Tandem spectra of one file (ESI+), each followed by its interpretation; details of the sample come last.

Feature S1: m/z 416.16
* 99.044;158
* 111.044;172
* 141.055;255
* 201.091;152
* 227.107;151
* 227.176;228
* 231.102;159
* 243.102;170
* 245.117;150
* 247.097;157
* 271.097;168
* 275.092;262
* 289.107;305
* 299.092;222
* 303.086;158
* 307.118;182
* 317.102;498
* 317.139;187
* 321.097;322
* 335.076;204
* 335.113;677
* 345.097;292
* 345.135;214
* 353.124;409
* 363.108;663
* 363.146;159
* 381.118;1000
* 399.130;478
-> Low-mass fragments fit 141.055 C7H9O3+, 111.044 C6H7O2+, 99.044 C5H7O2+. RT = 174 s

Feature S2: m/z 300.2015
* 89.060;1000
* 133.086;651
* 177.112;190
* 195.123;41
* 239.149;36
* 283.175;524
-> Low-mass fragments fit 89.060 C4H9O2+. Commonly read as 89.060 (polyethylene glycol unit), though other structures fit. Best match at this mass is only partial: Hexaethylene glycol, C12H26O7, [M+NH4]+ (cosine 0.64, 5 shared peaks). RT = 176 s

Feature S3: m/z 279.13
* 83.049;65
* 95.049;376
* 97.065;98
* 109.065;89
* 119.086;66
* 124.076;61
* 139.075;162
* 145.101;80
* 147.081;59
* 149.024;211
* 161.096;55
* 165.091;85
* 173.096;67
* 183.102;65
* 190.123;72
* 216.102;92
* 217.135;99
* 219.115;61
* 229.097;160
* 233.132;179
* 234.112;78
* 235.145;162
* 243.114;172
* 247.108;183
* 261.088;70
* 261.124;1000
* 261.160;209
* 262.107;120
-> Low-mass fragments fit 124.076 C7H10NO+, 119.086 C9H11+, 109.065 C7H9O+, 97.065 C6H9O+, 95.049 C6H7O+, 83.049 C5H7O+. RT = 176 s

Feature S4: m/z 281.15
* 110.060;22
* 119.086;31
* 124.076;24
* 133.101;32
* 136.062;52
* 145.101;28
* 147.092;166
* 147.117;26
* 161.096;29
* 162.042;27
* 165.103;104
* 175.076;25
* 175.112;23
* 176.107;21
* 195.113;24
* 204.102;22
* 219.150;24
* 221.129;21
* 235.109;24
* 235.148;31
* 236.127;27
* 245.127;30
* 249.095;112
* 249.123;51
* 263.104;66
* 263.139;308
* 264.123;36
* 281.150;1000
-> Low-mass fragments fit 165.103 C9H13N2O+, 147.117 C11H15+, 147.092 C9H11N2+, 145.101 C11H13+, 136.062 C5H6N5+, 133.101 C10H13+, 124.076 C7H10NO+, 119.086 C9H11+, 110.060 C6H8NO+. Commonly read as 136.062 (protonated adenine), though other structures fit. RT = 177 s

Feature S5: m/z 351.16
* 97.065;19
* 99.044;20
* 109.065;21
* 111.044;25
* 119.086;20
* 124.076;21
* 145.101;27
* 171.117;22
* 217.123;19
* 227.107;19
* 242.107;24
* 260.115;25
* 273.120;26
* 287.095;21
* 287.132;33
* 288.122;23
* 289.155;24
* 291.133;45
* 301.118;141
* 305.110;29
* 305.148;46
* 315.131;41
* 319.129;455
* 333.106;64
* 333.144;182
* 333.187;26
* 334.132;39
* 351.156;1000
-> Probably not a sample metabolite as such: calcium adduct ion, CaC16H27N2O4+. RT = 177 s

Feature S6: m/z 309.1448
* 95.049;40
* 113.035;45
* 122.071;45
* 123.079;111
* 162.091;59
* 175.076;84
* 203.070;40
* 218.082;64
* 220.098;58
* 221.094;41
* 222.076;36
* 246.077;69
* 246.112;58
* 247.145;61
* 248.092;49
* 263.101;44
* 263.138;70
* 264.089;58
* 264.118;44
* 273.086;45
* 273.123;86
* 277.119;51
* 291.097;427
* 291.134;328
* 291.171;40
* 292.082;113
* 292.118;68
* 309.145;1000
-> Low-mass fragments fit 122.071 C6H8N3+, 113.035 C4H5N2O2+, 95.049 C6H7O+. RT = 179 s

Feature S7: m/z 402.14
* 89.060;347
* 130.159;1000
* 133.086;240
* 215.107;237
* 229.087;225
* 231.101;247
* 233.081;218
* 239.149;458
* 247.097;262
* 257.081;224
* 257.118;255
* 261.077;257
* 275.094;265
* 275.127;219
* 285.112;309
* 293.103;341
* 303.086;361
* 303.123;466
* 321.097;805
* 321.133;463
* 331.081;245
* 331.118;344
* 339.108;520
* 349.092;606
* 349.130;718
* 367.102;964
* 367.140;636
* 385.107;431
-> Low-mass fragments fit 133.086 C6H13O3+, 130.159 C8H20N+, 89.060 C4H9O2+. Commonly read as 133.086 (polyethylene glycol unit), 89.060 (polyethylene glycol unit), though other structures fit. RT = 180 s

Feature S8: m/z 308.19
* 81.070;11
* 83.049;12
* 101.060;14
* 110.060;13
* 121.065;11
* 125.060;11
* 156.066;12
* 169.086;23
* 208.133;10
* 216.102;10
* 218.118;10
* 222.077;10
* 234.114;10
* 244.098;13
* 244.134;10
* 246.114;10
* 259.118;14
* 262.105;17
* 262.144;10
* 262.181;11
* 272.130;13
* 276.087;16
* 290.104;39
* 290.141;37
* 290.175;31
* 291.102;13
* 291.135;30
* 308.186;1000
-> Low-mass fragments fit 101.060 C5H9O2+, 83.049 C5H7O+, 81.070 C6H9+. RT = 180 s

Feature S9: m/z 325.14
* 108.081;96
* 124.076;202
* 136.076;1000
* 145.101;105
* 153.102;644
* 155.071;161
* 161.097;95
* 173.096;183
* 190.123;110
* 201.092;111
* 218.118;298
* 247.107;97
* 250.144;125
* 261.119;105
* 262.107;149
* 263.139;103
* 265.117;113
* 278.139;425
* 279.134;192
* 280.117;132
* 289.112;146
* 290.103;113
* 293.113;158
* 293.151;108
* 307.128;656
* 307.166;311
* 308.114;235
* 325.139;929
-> Low-mass fragments fit 155.071 C8H11O3+, 153.102 C8H13N2O+, 145.101 C11H13+, 136.076 C8H10NO+, 124.076 C7H10NO+, 108.081 C7H10N+. Commonly read as 136.076 (tyrosine immonium), though other structures fit. RT = 181 s

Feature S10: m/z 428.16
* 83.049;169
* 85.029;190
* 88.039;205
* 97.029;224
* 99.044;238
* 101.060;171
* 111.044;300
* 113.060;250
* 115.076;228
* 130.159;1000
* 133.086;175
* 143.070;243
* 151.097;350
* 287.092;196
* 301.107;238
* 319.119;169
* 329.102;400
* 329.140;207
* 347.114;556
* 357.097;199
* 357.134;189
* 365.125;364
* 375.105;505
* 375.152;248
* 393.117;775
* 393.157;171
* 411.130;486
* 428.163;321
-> Reads as metal adduct ion. A better scan would help confirm this. RT = 182 s

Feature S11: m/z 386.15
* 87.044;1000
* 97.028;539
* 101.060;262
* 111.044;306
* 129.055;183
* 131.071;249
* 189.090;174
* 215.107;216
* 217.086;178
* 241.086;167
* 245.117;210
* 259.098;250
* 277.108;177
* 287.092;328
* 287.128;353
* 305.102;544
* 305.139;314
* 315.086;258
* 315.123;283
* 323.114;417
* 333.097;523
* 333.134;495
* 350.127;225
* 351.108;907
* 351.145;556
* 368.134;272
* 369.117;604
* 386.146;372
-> Probably not a sample metabolite as such: calcium adduct ion, CaC16H28NO7+. RT = 185 s

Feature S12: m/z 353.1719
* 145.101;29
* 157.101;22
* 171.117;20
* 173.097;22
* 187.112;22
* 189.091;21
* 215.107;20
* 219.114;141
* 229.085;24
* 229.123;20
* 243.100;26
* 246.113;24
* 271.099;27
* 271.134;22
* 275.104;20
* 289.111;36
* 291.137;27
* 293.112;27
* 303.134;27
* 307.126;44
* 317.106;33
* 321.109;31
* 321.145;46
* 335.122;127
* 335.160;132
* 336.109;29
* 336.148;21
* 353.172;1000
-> Low-mass fragments fit 171.117 C13H15+, 157.101 C12H13+, 145.101 C11H13+. RT = 185 s

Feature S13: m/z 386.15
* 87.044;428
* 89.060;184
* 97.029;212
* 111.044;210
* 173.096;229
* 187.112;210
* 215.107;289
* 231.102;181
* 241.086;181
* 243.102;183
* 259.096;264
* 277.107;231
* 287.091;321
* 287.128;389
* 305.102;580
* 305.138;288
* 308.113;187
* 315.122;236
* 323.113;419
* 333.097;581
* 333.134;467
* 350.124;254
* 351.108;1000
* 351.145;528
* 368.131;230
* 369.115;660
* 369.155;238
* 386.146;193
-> Probably not a sample metabolite as such: calcium adduct ion, CaC16H28NO7+. RT = 192 s

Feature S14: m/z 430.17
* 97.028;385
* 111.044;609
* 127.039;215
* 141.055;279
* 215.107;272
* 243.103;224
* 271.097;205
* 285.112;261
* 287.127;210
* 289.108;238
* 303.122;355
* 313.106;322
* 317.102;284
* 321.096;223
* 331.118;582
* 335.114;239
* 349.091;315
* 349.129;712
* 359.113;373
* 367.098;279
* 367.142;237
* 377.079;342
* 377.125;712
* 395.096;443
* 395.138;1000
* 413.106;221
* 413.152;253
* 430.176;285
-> Low-mass fragments fit 141.055 C7H9O3+, 111.044 C6H7O2+, 97.028 C5H5O2+. RT = 193 s

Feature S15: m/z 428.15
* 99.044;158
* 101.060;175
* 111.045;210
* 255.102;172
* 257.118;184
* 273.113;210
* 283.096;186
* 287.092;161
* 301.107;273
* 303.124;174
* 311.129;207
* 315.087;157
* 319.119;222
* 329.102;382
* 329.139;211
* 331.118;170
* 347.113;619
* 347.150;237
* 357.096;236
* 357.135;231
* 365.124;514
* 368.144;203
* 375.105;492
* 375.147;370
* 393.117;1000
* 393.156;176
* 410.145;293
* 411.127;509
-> Low-mass fragments fit 111.045 C6H7O2+, 101.060 C5H9O2+, 99.044 C5H7O2+. RT = 193 s

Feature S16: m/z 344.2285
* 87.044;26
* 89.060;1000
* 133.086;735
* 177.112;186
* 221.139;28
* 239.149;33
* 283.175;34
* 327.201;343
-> Low-mass fragments fit 133.086 C6H13O3+, 89.060 C4H9O2+. Commonly read as 133.086 (polyethylene glycol unit), 89.060 (polyethylene glycol unit), though other structures fit. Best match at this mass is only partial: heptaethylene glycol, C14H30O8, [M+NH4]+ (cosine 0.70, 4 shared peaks). RT = 194 s

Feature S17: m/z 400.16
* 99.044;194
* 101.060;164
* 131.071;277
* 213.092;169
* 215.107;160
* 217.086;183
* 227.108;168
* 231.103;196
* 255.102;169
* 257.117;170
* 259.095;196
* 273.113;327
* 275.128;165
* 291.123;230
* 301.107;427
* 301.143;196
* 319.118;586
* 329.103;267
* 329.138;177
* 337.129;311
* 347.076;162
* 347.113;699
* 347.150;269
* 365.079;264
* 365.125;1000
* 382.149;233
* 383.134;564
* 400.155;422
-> Low-mass fragments fit 131.071 C6H11O3+, 101.060 C5H9O2+, 99.044 C5H7O2+. RT = 196 s

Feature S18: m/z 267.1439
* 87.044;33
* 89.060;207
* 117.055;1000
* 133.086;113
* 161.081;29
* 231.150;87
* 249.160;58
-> Low-mass fragments fit 133.086 C6H13O3+, 117.055 C5H9O3+, 89.060 C4H9O2+. Commonly read as 89.060 (polyethylene glycol unit), though other structures fit. RT = 198 s

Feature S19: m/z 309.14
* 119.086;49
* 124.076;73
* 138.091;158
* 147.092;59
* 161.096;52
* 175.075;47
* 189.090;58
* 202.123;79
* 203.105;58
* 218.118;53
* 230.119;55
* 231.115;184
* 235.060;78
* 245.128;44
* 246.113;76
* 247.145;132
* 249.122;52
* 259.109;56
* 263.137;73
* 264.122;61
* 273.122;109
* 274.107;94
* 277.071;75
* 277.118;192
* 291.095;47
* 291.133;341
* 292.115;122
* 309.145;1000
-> Probably not a sample metabolite as such: calcium adduct ion, CaC10H27N3O3S+. RT = 200 s

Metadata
Source given for the study: environmental samples
Instrument: Q Exactive
Study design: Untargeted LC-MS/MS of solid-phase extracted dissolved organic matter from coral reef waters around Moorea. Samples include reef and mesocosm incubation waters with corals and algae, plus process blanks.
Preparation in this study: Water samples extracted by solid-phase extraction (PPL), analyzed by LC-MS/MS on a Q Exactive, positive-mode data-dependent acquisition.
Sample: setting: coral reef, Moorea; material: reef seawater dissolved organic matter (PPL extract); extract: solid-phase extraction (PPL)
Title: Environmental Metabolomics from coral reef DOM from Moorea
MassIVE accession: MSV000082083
